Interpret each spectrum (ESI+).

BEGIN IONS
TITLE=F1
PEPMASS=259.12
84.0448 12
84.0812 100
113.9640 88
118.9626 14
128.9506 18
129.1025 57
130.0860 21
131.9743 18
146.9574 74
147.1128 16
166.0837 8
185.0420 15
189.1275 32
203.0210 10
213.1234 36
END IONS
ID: By mass alone: 147.1128 C6H15N2O2+, 84.0812 C5H10N+, 84.0448 C4H6NO+. Possible markers: 84.0812 (lysine or pipecolate immonium). RT = 0.9 min

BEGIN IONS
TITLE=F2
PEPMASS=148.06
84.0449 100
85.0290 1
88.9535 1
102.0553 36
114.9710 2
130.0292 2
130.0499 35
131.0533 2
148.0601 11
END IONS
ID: By mass alone: 130.0499 C5H8NO3+, 102.0553 C4H8NO2+, 84.0449 C4H6NO+. Possible markers: 84.0449 (glutamate or glutamine fragment). RT = 1.0 min

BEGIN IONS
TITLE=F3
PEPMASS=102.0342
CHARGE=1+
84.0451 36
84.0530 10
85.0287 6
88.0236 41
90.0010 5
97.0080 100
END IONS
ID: No annotation. RT = 1.0 min

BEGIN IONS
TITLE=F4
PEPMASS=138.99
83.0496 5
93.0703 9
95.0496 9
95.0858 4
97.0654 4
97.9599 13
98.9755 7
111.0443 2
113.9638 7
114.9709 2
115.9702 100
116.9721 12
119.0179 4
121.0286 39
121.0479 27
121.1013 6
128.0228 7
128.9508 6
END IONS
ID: Unknown. RT = 1.1 min

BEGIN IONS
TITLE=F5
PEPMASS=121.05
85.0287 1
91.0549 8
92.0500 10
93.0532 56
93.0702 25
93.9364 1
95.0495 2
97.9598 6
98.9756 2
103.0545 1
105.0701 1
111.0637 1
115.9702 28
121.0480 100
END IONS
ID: Unassigned. RT = 1.2 min

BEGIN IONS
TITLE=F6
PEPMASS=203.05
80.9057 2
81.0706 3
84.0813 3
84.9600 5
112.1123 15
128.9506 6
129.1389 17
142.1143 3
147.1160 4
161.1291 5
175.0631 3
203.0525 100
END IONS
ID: By mass alone: 84.0813 C5H10N+, 81.0706 C6H9+. Possible markers: 84.0813 (lysine or pipecolate immonium). RT = 1.4 min

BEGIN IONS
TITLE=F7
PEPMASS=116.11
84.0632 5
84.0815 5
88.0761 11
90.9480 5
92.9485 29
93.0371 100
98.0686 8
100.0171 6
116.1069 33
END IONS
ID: No annotation. RT = 1.5 min

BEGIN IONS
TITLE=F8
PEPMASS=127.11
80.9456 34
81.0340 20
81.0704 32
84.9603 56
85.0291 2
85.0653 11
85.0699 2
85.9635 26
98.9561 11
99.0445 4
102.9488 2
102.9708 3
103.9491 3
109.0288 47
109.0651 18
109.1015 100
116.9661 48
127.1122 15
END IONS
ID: By mass alone: 81.0704 C6H9+. RT = 1.5 min

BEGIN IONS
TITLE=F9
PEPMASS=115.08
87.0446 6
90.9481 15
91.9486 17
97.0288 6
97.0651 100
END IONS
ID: Unassigned. RT = 1.5 min

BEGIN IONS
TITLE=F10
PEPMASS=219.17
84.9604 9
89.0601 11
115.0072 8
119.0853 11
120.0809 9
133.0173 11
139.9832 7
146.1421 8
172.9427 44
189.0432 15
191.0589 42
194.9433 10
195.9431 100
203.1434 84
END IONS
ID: By mass alone: 89.0601 C4H9O2+. RT = 1.5 min

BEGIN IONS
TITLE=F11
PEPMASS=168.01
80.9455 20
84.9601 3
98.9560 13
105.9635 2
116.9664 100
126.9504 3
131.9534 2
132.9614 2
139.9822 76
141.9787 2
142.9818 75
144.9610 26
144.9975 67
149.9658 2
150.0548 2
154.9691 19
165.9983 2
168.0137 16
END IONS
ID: Reads as inorganic or metal-containing ion. Confidence 0.80. RT = 1.5 min

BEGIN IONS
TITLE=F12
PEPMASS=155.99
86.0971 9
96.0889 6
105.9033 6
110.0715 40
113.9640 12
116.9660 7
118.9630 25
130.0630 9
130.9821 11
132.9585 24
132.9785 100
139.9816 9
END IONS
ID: Reads as inorganic or metal-containing ion. Confidence 0.80. RT = 1.7 min

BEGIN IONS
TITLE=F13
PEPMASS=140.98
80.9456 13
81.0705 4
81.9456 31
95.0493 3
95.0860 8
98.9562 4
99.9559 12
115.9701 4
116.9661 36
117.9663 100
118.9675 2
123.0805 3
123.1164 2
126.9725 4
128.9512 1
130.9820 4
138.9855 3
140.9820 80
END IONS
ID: Reads as inorganic or metal-containing ion. Confidence 0.80. RT = 1.8 min

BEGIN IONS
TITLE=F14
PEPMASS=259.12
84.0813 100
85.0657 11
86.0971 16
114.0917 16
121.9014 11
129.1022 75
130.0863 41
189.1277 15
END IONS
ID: By mass alone: 86.0971 C5H12N+, 85.0657 C5H9O+, 84.0813 C5H10N+. Possible markers: 86.0971 (leucine or isoleucine immonium), 84.0813 (lysine or pipecolate immonium). RT = 1.8 min

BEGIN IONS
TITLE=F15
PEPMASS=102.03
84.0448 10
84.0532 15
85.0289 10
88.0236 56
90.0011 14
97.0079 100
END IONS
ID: By mass alone: 85.0289 C4H5O2+. RT = 1.9 min

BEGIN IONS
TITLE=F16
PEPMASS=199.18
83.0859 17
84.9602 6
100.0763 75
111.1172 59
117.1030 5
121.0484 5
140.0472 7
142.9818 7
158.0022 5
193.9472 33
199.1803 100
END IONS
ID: By mass alone: 117.1030 C5H13N2O+, 111.1172 C8H15+, 100.0763 C5H10NO+, 83.0859 C6H11+. RT = 1.9 min

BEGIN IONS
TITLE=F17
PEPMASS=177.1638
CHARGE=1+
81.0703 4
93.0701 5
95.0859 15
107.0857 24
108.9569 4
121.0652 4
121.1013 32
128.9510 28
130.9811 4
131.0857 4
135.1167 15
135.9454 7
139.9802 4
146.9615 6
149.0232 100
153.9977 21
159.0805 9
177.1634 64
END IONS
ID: By mass alone: 135.1167 C10H15+, 121.1013 C9H13+, 107.0857 C8H11+, 95.0859 C7H11+. RT = 1.9 min

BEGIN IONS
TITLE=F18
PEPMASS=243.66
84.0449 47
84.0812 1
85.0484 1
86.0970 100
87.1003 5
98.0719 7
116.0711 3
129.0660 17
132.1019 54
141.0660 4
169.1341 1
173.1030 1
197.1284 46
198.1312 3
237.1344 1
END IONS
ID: No annotation. RT = 2.0 min

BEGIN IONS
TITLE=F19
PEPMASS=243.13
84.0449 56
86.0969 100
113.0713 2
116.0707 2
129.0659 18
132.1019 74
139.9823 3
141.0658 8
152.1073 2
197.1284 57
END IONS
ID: No annotation. RT = 2.1 min

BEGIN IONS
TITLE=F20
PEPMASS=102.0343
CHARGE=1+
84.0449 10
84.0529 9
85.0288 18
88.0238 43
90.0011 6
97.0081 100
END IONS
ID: No confident match or formula. RT = 2.1 min

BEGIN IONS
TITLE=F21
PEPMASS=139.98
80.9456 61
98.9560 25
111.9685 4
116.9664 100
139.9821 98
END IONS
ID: Reads as inorganic or metal-containing ion. Confidence 0.80. RT = 2.1 min

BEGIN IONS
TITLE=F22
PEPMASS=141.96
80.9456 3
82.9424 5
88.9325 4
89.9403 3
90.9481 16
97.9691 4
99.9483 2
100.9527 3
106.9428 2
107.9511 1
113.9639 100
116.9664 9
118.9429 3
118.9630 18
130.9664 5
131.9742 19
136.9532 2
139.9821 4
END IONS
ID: Reads as inorganic or metal-containing ion. Confidence 0.80. RT = 2.1 min

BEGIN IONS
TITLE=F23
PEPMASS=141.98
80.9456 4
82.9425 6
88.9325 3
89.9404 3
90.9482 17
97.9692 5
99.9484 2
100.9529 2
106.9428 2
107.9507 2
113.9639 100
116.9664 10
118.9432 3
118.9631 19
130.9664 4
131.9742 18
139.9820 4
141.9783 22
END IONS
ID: Reads as inorganic or metal-containing ion. Confidence 0.80. RT = 2.1 min

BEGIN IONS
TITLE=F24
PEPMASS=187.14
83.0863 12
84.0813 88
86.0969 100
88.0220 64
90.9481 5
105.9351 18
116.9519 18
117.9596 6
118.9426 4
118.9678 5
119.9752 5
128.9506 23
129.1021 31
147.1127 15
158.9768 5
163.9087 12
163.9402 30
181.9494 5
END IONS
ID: No confident match or formula. RT = 2.2 min

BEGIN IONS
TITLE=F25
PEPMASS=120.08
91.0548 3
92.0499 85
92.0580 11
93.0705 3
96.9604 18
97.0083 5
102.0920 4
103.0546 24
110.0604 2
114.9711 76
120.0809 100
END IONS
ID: By mass alone: 103.0546 C8H7+, 92.0499 C6H6N+. RT = 2.2 min

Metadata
Organism: Streptomyces albus
Instrument: Q Exactive
Preparation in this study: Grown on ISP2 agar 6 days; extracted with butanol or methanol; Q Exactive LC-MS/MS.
Extract: methanol
Strain: J1074
Time: 6 days
Medium: ISP2 agar
Study: Streptomyces albus J1074
